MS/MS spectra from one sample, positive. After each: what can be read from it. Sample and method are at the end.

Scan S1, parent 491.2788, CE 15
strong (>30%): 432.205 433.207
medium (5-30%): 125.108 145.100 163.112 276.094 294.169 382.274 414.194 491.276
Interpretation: Neutral losses: C3H9N to 432.205. Small ions: 125.108 C7H13N2+. No formula scored well. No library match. tR 20.6 min.

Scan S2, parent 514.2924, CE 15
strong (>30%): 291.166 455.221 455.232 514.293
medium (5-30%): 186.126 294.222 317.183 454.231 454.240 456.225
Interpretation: Neutral losses: C3H9N to 455.221. No formula scored well. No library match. tR 20.6 min.

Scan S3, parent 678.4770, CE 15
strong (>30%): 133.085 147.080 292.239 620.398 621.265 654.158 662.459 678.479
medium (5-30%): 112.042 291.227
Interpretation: Best ion formula, uncertain: C35H68NO11+. A better scan would help confirm this. Confidence 0.72. tR 20.6 min.
Peak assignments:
133.085: C6H13O3+
147.080: C10H11O+
291.227: C19H31O2+
620.398: C31H58NO11+ (C4H10 lost)
678.479: C35H68NO11+ precursor

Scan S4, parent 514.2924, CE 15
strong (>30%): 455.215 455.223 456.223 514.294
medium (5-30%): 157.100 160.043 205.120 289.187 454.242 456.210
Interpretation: Neutral losses: C3H9N to 455.215. No formula scored well. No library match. tR 20.6 min.

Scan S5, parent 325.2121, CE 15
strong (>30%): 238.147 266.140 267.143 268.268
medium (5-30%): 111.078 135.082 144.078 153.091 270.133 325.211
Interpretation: Neutral losses: C3H9N to 266.140. No formula scored well. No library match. tR 20.6 min.

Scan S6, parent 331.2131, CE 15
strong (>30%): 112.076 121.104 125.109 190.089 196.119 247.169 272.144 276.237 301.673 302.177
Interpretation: Small ions: 125.109 C7H13N2+. No formula scored well. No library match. tR 20.6 min.

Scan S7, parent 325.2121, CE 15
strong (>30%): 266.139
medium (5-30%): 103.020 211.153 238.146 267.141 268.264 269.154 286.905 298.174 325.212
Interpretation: Neutral losses: C3H9N to 266.139. Formula candidates: C17H29N2O4+ (48% of fragment height). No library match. tR 20.6 min.

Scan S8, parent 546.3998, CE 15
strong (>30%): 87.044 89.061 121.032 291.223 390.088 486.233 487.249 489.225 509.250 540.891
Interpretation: Best ion formula, uncertain: C29H56NO8+. The call may need more than this one scan. Much of the strong signal is not assigned to this ion. tR 20.6 min.

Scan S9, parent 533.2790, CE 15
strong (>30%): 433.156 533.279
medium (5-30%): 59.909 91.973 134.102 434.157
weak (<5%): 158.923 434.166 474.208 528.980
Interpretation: Best ion formula, uncertain: C35H37N2O3+. Confidence 0.57. tR 20.6 min.
Peak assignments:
433.156: C28H21N2O3+
474.208: C32H28NO3+ (C3H9N lost)
533.279: C35H37N2O3+ precursor
Candidates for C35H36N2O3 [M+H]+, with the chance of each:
2-Anilino-3-methyl-6-(dibutylamino)fluoran, CCCCN(CCCC)c1ccc2c(c1)Oc1cc(C)c(Nc3ccccc3)cc1C21OC(=O)c2ccccc21, p=0.19
CCN(CCCC(C)C)c1ccc2c(c1)Oc1cc(C)c(Nc3ccccc3)cc1C21OC(=O)c2ccccc21 (in silico), p=0.03
something else, p=0.78

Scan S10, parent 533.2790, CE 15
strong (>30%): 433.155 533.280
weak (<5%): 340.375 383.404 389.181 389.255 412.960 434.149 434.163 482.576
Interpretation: Tentatively 2-Anilino-3-methyl-6-(dibutylamino)fluoran, CCCCN(CCCC)c1ccc2c(c1)Oc1cc(C)c(Nc3ccccc3)cc1C21OC(=O)c2ccccc21 or a related isomer (C35H36N2O3, [M+H]+). Confidence 0.57. tR 20.6 min.
Peak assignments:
389.181: C24H25N2O3+
433.155: C28H21N2O3+
533.280: C35H37N2O3+ precursor
Candidates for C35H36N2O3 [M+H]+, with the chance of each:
2-Anilino-3-methyl-6-(dibutylamino)fluoran, CCCCN(CCCC)c1ccc2c(c1)Oc1cc(C)c(Nc3ccccc3)cc1C21OC(=O)c2ccccc21, p=0.21
CCN(CCCC(C)C)c1ccc2c(c1)Oc1cc(C)c(Nc3ccccc3)cc1C21OC(=O)c2ccccc21 (in silico), p=0.03
something else, p=0.76

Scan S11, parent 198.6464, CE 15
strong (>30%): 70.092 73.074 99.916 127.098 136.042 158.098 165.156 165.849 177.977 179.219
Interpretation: No formula scored well. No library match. tR 20.7 min.

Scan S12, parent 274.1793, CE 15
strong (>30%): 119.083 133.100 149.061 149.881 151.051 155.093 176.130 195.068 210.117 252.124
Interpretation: No formula scored well. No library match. The spectrum may be mixed. tR 20.7 min.

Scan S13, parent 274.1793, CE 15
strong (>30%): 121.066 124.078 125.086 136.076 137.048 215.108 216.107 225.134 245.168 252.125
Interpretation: Neutral losses: C3H9N to 215.108. No formula scored well. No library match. The spectrum may be mixed. tR 20.7 min.

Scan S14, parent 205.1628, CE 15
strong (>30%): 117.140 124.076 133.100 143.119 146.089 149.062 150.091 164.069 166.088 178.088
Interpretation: Neutral losses: C3H9N to 146.089. No formula scored well. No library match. tR 20.7 min.

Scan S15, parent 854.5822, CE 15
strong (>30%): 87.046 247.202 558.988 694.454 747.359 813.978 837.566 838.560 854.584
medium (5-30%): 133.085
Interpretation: Small ions: 87.046 C4H7O2+. No formula scored well. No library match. tR 20.7 min.

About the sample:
Instrument: Waters SYNAPT G2-S
